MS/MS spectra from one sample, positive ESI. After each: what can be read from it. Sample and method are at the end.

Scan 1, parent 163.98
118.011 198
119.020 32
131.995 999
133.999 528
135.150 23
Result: Reads as inorganic or metal-containing ion. This scan alone may not settle the call. Estimated probability 0.78. Retention 20 s.

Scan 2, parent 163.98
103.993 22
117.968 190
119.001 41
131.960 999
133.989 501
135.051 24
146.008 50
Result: Reads as inorganic or metal-containing ion. This scan alone may not settle the call. Estimated probability 0.78. Retention 63 s.

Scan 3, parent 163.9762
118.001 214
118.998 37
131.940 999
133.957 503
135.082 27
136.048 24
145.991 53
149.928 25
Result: Reads as inorganic or metal-containing ion. This scan alone may not settle the call. Estimated probability 0.76. Retention 66 s.

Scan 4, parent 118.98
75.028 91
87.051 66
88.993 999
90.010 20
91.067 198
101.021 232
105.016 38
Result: Reads as inorganic or metal-containing ion. This scan alone may not settle the call. Estimated probability 0.78. Retention 72 s.

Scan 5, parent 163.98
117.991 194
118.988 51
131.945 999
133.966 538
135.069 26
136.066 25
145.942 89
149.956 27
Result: Reads as inorganic or metal-containing ion. This scan alone may not settle the call. Estimated probability 0.78. Retention 87 s.

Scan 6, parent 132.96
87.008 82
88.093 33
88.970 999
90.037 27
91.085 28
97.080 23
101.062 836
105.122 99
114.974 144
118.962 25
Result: Reads as inorganic or metal-containing ion. This scan alone may not settle the call. Estimated probability 0.78. Retention 90 s.

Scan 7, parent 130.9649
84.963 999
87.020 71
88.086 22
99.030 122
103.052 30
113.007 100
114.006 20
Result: Reads as inorganic or metal-containing ion. This scan alone may not settle the call. Estimated probability 0.68. Retention 91 s.

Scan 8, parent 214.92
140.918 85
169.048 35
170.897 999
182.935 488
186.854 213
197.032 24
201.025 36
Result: Reads as inorganic or metal-containing ion. Estimated probability 0.65. Retention 97 s.

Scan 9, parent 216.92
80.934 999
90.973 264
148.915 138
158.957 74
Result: Reads as inorganic or metal-containing ion. This scan alone may not settle the call. Estimated probability 0.78. Retention 107 s.

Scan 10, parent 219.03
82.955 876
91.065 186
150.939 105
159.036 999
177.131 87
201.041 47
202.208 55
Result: Reads as inorganic or metal-containing ion. This scan alone may not settle the call. Estimated probability 0.78. Retention 109 s.

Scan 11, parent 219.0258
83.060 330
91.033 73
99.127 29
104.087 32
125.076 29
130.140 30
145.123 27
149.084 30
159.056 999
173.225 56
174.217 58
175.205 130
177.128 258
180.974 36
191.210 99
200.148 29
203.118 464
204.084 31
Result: Reads as inorganic or metal-containing ion. This scan alone may not settle the call. Estimated probability 0.76. Retention 114 s.

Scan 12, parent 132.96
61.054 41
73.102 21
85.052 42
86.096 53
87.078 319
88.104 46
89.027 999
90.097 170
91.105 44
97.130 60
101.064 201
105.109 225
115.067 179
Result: Reads as inorganic or metal-containing ion. This scan alone may not settle the call. Estimated probability 0.78. Retention 187 s.

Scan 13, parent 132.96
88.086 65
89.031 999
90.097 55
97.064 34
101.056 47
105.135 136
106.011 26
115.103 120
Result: Reads as inorganic or metal-containing ion. This scan alone may not settle the call. Estimated probability 0.78. Retention 278 s.

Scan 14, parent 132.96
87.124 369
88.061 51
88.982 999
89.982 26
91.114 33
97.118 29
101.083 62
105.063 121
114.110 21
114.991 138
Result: Reads as inorganic or metal-containing ion. This scan alone may not settle the call. Estimated probability 0.78. Retention 332 s.

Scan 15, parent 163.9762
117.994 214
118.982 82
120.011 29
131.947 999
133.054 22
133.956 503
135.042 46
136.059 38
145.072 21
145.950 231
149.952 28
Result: Reads as inorganic or metal-containing ion. This scan alone may not settle the call. Estimated probability 0.72. Retention 353 s.

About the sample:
Acquired on: LTQ Orbitrap Velos (Thermo Scientific)
Preparation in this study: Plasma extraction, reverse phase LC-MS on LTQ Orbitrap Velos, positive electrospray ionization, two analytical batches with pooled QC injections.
Run type: pooled QC
Dataset: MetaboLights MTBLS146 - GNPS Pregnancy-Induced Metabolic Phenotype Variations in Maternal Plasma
